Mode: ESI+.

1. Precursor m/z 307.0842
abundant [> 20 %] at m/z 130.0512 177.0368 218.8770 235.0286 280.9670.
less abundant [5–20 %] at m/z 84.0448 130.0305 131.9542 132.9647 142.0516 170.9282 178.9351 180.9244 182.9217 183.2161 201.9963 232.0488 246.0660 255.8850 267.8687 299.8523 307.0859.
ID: By mass alone: 84.0448 C4H6NO+. tR 14.8 min.

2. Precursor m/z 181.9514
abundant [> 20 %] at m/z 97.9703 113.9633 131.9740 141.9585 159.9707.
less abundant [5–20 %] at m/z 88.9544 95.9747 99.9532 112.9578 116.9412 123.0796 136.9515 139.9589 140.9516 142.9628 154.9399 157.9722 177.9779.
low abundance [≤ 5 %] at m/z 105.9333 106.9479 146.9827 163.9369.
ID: Reads as inorganic or metal-containing ion. (p = 0.80). tR 14.8 min.

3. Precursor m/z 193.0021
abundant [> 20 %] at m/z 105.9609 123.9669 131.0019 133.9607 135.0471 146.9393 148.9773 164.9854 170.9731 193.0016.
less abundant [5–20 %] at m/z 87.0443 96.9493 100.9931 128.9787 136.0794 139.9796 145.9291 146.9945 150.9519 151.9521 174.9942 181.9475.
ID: Reads as inorganic or metal-containing ion. (p = 0.65). tR 14.9 min.

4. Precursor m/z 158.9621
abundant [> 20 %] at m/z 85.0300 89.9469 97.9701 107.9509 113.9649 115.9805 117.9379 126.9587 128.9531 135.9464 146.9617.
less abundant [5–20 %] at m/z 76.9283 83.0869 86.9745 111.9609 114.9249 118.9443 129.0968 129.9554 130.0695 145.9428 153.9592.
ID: Reads as inorganic or metal-containing ion. (p = 0.65). tR 15.0 min.

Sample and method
Species: Mus musculus
Mass spectrometer: maXis 4G
Dose: undiluted
Extract: methanol
Setting: specific-pathogen-free
Material: portal vein blood plasma
Dataset: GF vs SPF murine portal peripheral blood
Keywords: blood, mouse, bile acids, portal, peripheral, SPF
